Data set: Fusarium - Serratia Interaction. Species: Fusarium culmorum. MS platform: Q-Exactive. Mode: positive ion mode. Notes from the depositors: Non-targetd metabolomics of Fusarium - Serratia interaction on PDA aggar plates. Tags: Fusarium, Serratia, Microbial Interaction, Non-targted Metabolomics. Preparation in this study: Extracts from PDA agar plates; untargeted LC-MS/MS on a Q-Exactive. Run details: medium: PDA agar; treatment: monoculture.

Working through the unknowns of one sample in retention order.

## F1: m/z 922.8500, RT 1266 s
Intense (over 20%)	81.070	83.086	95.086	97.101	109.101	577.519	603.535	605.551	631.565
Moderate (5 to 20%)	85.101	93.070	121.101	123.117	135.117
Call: Fragments with one fitting formula: 135.117 C10H15+, 123.117 C9H15+, 121.101 C9H13+, 109.101 C8H13+, 97.101 C7H13+, 95.086 C7H11+, 93.070 C7H9+, 85.101 C6H13+, 83.086 C6H11+, 81.070 C6H9+. No confident formula. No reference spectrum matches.

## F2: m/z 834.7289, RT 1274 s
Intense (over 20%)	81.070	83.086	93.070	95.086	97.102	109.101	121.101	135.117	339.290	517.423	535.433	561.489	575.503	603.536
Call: Fragments with one fitting formula: 135.117 C10H15+, 121.101 C9H13+, 109.101 C8H13+, 97.102 C7H13+, 95.086 C7H11+, 93.070 C7H9+, 83.086 C6H11+, 81.070 C6H9+. No confident formula. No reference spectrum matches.

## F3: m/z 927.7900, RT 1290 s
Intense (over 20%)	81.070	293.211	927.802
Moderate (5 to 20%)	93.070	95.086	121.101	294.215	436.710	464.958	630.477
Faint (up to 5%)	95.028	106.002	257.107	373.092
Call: Fragments with one fitting formula: 121.101 C9H13+, 95.086 C7H11+, 93.070 C7H9+, 81.070 C6H9+. No confident formula. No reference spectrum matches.

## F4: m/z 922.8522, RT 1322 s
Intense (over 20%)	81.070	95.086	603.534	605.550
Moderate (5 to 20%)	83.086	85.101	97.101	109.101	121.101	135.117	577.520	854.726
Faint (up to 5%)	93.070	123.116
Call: Fragments with one fitting formula: 135.117 C10H15+, 121.101 C9H13+, 109.101 C8H13+, 97.101 C7H13+, 95.086 C7H11+, 85.101 C6H13+, 83.086 C6H11+, 81.070 C6H9+. No confident formula. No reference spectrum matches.

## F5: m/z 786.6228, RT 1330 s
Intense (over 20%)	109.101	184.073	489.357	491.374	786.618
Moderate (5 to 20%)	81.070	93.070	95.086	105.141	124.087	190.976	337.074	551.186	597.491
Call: Fragments with one fitting formula: 109.101 C8H13+, 95.086 C7H11+, 93.070 C7H9+, 81.070 C6H9+. No confident formula. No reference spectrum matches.

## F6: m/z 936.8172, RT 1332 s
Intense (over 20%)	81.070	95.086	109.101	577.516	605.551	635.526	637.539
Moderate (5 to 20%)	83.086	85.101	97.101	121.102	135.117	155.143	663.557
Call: Likely formula C57H104O8 ([M+NH4]+, ion C57H108NO8+). What was isolated is the M+2 isotope of that ion.
